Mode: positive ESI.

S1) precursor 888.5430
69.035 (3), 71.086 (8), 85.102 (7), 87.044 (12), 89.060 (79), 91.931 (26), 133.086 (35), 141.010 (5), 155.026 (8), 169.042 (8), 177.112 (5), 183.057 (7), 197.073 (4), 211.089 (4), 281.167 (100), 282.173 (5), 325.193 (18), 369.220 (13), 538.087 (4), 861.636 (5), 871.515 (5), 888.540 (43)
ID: Low-mass fragments fit 89.060 C4H9O2+, 87.044 C4H7O2+, 85.102 C6H13+, 71.086 C5H11+. Commonly read as 89.060 (polyethylene glycol unit), though other structures fit. Observed at 3.1 min.

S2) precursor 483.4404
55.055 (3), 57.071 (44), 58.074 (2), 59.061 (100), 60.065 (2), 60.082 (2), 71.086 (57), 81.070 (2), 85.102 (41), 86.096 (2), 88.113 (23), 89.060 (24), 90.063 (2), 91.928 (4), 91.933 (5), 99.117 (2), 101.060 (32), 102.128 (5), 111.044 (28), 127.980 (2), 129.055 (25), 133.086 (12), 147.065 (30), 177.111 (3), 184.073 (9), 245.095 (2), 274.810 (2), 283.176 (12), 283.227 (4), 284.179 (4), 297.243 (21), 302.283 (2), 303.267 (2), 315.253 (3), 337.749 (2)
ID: Likely formula C30H58O4 ([M+H]+, ion C30H59O4+). Likely class: Fatty Acyls. A better scan would help confirm this. Confidence 0.89. Observed at 3.0 min.
Structure candidates for C30H58O4 [M+H]+, most likely first: bis(10-methylundecyl) hexanedioate, CC(C)CCCCCCCCCOC(=O)CCCCC(=O)OCCCCCCCCCC(C)C 0.19; didodecyl hexanedioate, CCCCCCCCCCCCOC(=O)CCCCC(=O)OCCCCCCCCCCCC 0.07; bis(2-ethyldecyl) hexanedioate, CCCCCCCCC(CC)COC(=O)CCCCC(=O)OCC(CC)CCCCCCCC 0.04; bis(2-butyloctyl) hexanedioate, CCCCCCC(CCCC)COC(=O)CCCCC(=O)OCC(CCCC)CCCCCC 0.04; other 0.66
Peak assignments: 297.243 C18H33O3+; 283.227 C17H31O3+; 147.065 C6H11O4+; 129.055 C6H9O3+; 111.044 C6H7O2+; 101.060 C5H9O2+; 85.102 C6H13+; 71.086 C5H11+; 57.071 C4H9+

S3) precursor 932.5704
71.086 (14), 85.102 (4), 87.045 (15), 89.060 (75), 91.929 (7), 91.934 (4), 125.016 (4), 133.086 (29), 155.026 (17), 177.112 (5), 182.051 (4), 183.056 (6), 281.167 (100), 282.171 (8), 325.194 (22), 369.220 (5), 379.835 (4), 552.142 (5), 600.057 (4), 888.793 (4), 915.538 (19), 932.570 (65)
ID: Low-mass fragments fit 89.060 C4H9O2+, 87.045 C4H7O2+, 71.086 C5H11+. Commonly read as 89.060 (polyethylene glycol unit), though other structures fit. Observed at 3.1 min.

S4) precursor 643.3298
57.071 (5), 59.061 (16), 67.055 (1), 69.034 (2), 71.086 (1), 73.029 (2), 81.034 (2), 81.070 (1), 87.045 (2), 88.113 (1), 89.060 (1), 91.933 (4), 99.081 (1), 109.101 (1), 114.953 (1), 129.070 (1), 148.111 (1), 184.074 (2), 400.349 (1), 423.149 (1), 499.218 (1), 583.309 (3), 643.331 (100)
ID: Composition C30H52NaO13+; not identified further. Another ion of the same compound would help confirm this. Observed at 3.0 min.

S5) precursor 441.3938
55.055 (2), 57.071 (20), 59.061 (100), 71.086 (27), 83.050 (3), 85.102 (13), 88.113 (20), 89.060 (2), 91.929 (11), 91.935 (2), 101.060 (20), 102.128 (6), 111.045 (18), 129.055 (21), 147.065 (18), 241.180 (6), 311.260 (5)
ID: Likely formula C27H52O4 ([M+H]+, ion C27H53O4+). Likely class: Fatty Acyls. Confidence 0.90. Observed at 3.1 min.
Structure candidates for C27H52O4 [M+H]+, most likely first: CCCCCCCCCCCCCOC(=O)CCCCC(=O)OCCCCCCCC (in silico) 0.14; other 0.86
Peak assignments: 311.260 C19H35O3+; 241.180 C14H25O3+; 147.065 C6H11O4+; 129.055 C6H9O3+; 111.045 C6H7O2+; 101.060 C5H9O2+; 85.102 C6H13+; 71.086 C5H11+; 57.071 C4H9+

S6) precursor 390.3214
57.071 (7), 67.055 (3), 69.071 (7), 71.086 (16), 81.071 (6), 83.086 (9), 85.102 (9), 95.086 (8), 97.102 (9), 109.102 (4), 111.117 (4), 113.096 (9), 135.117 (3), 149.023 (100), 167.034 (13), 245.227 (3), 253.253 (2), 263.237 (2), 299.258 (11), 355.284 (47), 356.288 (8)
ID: Likely formula C21H40O5 ([M+NH4]+, ion C21H44NO5+). Observed at 3.0 min.

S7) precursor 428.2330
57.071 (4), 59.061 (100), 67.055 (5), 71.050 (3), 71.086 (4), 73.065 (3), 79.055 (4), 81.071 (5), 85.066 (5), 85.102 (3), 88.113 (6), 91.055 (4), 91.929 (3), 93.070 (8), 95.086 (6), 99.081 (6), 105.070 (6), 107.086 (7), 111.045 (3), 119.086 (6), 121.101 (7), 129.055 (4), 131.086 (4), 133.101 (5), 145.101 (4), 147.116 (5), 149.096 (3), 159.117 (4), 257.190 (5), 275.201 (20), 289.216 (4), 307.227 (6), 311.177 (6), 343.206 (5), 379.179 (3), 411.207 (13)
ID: Candidate ion formulas, none certain: C27H30N3O2+, score 0.79; C19H34N5O4S+, score 0.12. The first would be C27H29N3O2 as [M+H]+. If C27H30N3O2+: fragments: 411.207 C27H27N2O2+, 343.206 C25H27O+, 311.177 C19H23N2O2+, 257.190 C18H25O+, 147.116 C11H15+, 145.101 C11H13+, 133.101 C10H13+, 131.086 C10H11+, 121.101 C9H13+, 119.086 C9H11+, 107.086 C8H11+, 105.070 C8H9+, 99.081 C6H11O+, 95.086 C7H11+, 93.070 C7H9+, 88.113 C5H14N+, 85.066 C5H9O+, 81.071 C6H9+, 79.055 C6H7+, 71.086 C5H11+, 67.055 C5H7+, 59.061 C2H7N2+. Neutral losses: NH3 to 411.207. Observed at 3.1 min.

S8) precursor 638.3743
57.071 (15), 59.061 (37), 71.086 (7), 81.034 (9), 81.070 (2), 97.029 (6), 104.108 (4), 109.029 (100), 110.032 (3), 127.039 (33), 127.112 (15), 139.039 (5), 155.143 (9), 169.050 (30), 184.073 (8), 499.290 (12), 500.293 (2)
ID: [M+NH4]+ of C30H52O13; a weak lead is CCCCCCCC(=O)OC1C(OCC(O)C(O)CO)OC(COC(C)=O)C(OC(C)=O)C1OC(=O)CCCCCCC or something close to it. Confidence 0.59. Observed at 3.0 min.
Structure candidates for C30H52O13 [M+NH4]+, most likely first: CCCCCCCC(=O)OC1C(OCC(O)C(O)CO)OC(COC(C)=O)C(OC(C)=O)C1OC(=O)CCCCCCC 0.59; other 0.41
Peak assignments: 169.050 C8H9O4+; 155.143 C10H19O+; 139.039 C7H7O3+; 127.112 C8H15O+; 127.039 C6H7O3+; 109.029 C6H5O2+; 97.029 C5H5O2+; 81.034 C5H5O+; 71.086 C5H11+; 57.071 C4H9+

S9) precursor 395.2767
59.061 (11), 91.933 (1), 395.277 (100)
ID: Composition C21H40NaO5+; not identified further. Another ion of the same compound would help confirm this. Observed at 3.0 min.

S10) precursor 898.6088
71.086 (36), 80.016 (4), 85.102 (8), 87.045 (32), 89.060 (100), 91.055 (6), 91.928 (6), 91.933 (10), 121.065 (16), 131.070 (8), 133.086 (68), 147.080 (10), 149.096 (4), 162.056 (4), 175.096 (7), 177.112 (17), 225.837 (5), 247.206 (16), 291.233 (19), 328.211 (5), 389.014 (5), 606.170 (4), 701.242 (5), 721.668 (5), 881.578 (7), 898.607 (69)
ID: [M+NH4]+ of C45H84O16; a weak lead is CCCCCCCCCc1ccc(OCCOCCOCCOCCOCCOCCOCCOCCOCCOCCOCCOCCOCCOCCOCCO)cc1 or something close to it. Likely class: Phenol ethers. Confidence 0.53. Observed at 3.0 min.
Structure candidates for C45H84O16 [M+NH4]+, most likely first: CCCCCCCCCc1ccc(OCCOCCOCCOCCOCCOCCOCCOCCOCCOCCOCCOCCOCCOCCOCCO)cc1 0.38; CCCCCCCCCc1ccccc1OCCOCCOCCOCCOCCOCCOCCOCCOCCOCCOCCOCCOCCOCCOCCO 0.06; CCC(C)CCC(CC)c1ccc(OCCOCCOCCOCCOCCOCCOCCOCCOCCOCCOCCOCCOCCOCCOCCO)cc1 0.04; CCCCCCC(C)(C)c1ccc(OCCOCCOCCOCCOCCOCCOCCOCCOCCOCCOCCOCCOCCOCCOCCO)cc1 0.04; CCCCCC(C)(CC)c1ccc(OCCOCCOCCOCCOCCOCCOCCOCCOCCOCCOCCOCCOCCOCCOCCO)cc1 0.03; other 0.45
Peak assignments: 898.607 precursor; 291.233 C19H31O2+; 247.206 C17H27O+; 177.112 C8H17O4+; 175.096 C8H15O4+; 149.096 C10H13O+; 147.080 C10H11O+; 133.086 C6H13O3+; 131.070 C6H11O3+; 121.065 C8H9O+; 91.055 C7H7+; 89.060 C4H9O2+; 87.045 C4H7O2+; 85.102 C6H13+; 71.086 C5H11+

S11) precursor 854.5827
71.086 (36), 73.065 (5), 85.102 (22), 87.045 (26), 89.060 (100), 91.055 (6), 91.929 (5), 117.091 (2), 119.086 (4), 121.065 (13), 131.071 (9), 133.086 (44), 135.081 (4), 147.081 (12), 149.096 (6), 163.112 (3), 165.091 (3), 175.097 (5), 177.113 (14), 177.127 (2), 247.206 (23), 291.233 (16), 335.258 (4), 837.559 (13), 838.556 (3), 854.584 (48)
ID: [M+NH4]+ of C43H80O15; a weak lead is CCCCCCCCCc1ccc(OCCOCCOCCOCCOCCOCCOCCOCCOCCOCCOCCOCCOCCOCCO)cc1 or something close to it. Confidence 0.52. Observed at 3.0 min.
Structure candidates for C43H80O15 [M+NH4]+, most likely first: CCCCCCCCCc1ccc(OCCOCCOCCOCCOCCOCCOCCOCCOCCOCCOCCOCCOCCOCCO)cc1 0.33; CCC(C)CCC(CC)c1ccc(OCCOCCOCCOCCOCCOCCOCCOCCOCCOCCOCCOCCOCCOCCO)cc1 0.06; CCCCCCC(C)(C)c1ccc(OCCOCCOCCOCCOCCOCCOCCOCCOCCOCCOCCOCCOCCOCCO)cc1 0.04; other 0.57
Peak assignments: 854.584 precursor; 837.559 C43H81O15+ (NH3 lost); 335.258 C21H35O3+; 291.233 C19H31O2+; 247.206 C17H27O+; 177.113 C8H17O4+; 175.097 C8H15O4+; 149.096 C10H13O+; 147.081 C10H11O+; 135.081 C9H11O+; 133.086 C6H13O3+; 131.071 C6H11O3+; 121.065 C8H9O+; 119.086 C9H11+; 91.055 C7H7+; 89.060 C4H9O2+; 87.045 C4H7O2+; 85.102 C6H13+; 73.065 C4H9O+; 71.086 C5H11+

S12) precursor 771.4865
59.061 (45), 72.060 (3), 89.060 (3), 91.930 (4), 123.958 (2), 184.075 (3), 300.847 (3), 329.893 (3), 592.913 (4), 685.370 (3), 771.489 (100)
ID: Composition C39H72NaO13+; not identified further. Another ion of the same compound would help confirm this. Observed at 3.1 min.

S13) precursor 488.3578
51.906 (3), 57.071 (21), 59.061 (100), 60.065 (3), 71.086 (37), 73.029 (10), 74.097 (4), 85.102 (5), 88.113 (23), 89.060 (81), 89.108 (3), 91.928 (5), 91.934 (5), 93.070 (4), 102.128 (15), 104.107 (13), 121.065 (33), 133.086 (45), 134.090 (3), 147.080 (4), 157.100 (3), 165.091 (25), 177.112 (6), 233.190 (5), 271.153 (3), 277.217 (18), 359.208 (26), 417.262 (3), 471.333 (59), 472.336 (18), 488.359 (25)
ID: Composition C26H50NO7+; not identified further. Likely class: Benzene and substituted derivatives. Confidence 1.00. Observed at 3.0 min.
Peak assignments: 488.359 precursor; 471.333 C26H47O7+ (NH3 lost); 359.208 C18H31O7+; 233.190 C16H25O+; 165.091 C10H13O2+; 147.080 C10H11O+; 121.065 C8H9O+; 93.070 C7H9+; 85.102 C6H13+; 73.029 C3H5O2+; 71.086 C5H11+; 57.071 C4H9+

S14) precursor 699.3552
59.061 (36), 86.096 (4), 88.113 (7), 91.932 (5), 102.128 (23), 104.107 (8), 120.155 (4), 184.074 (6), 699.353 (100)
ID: Low-mass fragments fit 104.107 C5H14NO+, 102.128 C6H16N+, 88.113 C5H14N+, 86.096 C5H12N+, 59.061 C2H7N2+. Commonly read as 104.107 (choline), though other structures fit. Observed at 3.1 min.

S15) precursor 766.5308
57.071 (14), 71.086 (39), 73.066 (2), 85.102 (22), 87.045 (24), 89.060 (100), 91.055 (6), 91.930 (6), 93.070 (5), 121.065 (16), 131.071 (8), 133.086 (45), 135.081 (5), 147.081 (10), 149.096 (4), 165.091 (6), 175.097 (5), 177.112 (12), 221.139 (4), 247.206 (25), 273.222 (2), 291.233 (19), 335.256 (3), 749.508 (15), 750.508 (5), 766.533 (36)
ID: [M+NH4]+ of C39H72O13; a weak lead is CCCCCCCCCc1ccc(OCCOCCOCCOCCOCCOCCOCCOCCOCCOCCOCCOCCO)cc1 or something close to it. Confidence 0.52. Observed at 3.1 min.
Structure candidates for C39H72O13 [M+NH4]+, most likely first: CCCCCCCCCc1ccc(OCCOCCOCCOCCOCCOCCOCCOCCOCCOCCOCCOCCO)cc1 0.33; CCCCCCC(C)(C)c1ccc(OCCOCCOCCOCCOCCOCCOCCOCCOCCOCCOCCOCCO)cc1 0.04; other 0.63
Peak assignments: 766.533 precursor; 749.508 C39H73O13+ (NH3 lost); 291.233 C19H31O2+; 247.206 C17H27O+; 221.139 C10H21O5+; 177.112 C8H17O4+; 175.097 C8H15O4+; 165.091 C10H13O2+; 149.096 C10H13O+; 147.081 C10H11O+; 135.081 C9H11O+; 133.086 C6H13O3+; 131.071 C6H11O3+; 121.065 C8H9O+; 93.070 C7H9+; 91.055 C7H7+; 89.060 C4H9O2+; 87.045 C4H7O2+; 85.102 C6H13+; 71.086 C5H11+; 57.071 C4H9+

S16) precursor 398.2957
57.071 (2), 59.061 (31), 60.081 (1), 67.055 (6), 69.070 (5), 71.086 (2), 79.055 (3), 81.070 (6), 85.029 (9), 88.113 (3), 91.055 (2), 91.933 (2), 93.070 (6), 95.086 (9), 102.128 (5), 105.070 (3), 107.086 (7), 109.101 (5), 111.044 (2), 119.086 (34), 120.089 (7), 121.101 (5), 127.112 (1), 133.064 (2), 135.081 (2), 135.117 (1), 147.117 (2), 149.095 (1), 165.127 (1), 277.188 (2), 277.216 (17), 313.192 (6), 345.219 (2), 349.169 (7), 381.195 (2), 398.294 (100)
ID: Low-mass fragments fit 147.117 C11H15+, 121.101 C9H13+, 119.086 C9H11+, 109.101 C8H13+, 107.086 C8H11+, 105.070 C8H9+, 102.128 C6H16N+, 95.086 C7H11+, 93.070 C7H9+, 91.055 C7H7+, 88.113 C5H14N+, 85.029 C4H5O2+, 81.070 C6H9+, 79.055 C6H7+, 71.086 C5H11+, 69.070 C5H9+, 67.055 C5H7+, 59.061 C2H7N2+, 57.071 C4H9+. Commonly read as 85.029 (the acylcarnitine marker), though other structures fit. Observed at 3.0 min.

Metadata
Acquired on: Q-Exactive
Preparation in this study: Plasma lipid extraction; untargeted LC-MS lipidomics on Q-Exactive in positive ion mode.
Run type: pooled QC
Study: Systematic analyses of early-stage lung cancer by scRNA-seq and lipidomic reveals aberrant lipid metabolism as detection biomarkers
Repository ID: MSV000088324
